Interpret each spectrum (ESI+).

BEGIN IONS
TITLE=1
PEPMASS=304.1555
79.0546 130 C6H7+
81.0694 395 C6H9+
82.0669 480 C5H8N+
83.0763 193
91.0561 440
93.0342 285 C6H5O+
93.0705 303 C7H9+
95.0477 139 C6H7O+
105.0337 963 C7H5O+ (loss of C10H17NO3)
108.0819 137 C7H10N+ (loss of C10H12O4)
118.0430 267
119.0513 132
119.0854 225 C9H11+ (loss of C8H11NO4)
122.0958 251 C8H12N+ (loss of C9H10O4)
123.0815 137 C8H11O+ (loss of C9H11NO3)
125.0603 144 C7H9O2+ (loss of C10H13NO2)
150.0944 256
155.0486 123 C11H7O+ (loss of C6H15NO3)
161.0636 141
182.1208 999
183.1230 323
221.1206 159
225.1409 130
230.0832 321 C13H12NO3+ (loss of C4H10O)
231.1010 141 C14H15O3+ (loss of C3H7NO)
272.1235 150
284.2030 175
304.1555 498 C17H22NO4+ precursor
END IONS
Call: Ion formula C17H22NO4+; adduct and structure open. Likely class: Benzene and substituted derivatives. Estimated probability 0.99. tR 2.8 min.

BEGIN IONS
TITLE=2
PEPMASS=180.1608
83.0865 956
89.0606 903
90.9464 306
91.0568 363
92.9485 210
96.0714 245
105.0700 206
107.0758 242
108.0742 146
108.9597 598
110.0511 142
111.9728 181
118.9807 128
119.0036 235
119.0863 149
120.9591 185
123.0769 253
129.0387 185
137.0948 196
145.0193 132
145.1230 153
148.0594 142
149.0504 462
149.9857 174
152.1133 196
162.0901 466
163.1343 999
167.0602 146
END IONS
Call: Neutral losses: NH3 to 163.1343, H2O + NH3 to 145.1230. No formula scored well. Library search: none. tR 2.8 min.

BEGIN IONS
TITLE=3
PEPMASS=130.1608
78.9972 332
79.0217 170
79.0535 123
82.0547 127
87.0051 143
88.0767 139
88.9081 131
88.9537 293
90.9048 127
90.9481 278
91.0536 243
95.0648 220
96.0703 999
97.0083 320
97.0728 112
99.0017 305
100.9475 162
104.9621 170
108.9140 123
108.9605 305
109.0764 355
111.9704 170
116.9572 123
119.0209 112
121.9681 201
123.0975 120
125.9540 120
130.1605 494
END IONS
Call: No formula scored well. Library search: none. tR 2.6 min.

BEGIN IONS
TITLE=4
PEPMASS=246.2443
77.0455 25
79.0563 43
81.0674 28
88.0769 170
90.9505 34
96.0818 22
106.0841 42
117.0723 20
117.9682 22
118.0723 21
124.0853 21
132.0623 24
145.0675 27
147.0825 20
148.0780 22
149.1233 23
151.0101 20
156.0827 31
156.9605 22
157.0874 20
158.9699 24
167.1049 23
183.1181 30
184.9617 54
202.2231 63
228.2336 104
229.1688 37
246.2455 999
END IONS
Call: Tentative composition C14H32NO2+. tR 2.9 min.

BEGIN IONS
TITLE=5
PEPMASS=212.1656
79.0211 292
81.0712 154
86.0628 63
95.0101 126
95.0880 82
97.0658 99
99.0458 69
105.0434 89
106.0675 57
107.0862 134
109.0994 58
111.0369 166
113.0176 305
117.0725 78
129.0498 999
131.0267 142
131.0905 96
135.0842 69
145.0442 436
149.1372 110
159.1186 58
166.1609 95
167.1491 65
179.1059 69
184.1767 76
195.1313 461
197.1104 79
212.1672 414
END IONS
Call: Tentative composition C12H22NO2+. This scan alone may not settle the call. Some main peaks are unassigned, so the spectrum may be mixed. tR 2.9 min.

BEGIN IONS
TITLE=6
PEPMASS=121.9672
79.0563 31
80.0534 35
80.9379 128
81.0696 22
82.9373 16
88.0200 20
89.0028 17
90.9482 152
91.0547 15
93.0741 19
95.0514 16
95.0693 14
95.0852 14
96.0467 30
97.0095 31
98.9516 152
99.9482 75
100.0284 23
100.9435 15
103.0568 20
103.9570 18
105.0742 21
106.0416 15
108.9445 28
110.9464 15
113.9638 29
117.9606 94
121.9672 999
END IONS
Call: Likely inorganic or metal-containing ion. Estimated probability 0.80. tR 2.8 min.

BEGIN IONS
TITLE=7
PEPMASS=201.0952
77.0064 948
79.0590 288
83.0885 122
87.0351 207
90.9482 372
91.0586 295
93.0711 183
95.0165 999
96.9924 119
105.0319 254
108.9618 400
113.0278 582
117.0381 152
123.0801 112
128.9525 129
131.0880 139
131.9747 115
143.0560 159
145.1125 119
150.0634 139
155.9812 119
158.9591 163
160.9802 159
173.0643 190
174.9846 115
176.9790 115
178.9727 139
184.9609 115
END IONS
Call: Neutral losses: C2H4 to 173.0643. Fragments with one fitting formula: 93.0711 C7H9+. No formula scored well. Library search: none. tR 2.6 min.

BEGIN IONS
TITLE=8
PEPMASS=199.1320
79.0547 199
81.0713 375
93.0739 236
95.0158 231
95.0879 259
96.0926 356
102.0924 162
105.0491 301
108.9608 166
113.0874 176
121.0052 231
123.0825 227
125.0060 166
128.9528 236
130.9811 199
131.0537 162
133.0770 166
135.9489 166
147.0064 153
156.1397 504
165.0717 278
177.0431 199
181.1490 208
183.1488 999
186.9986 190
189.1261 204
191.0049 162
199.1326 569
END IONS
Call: Fragments with one fitting formula: 79.0547 C6H7+. No formula scored well. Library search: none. tR 2.9 min.

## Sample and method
Mass spectrometer: maXis
Study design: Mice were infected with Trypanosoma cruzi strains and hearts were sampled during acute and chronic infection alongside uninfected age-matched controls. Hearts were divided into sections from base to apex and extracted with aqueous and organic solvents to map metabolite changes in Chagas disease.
Run type: blank
Project: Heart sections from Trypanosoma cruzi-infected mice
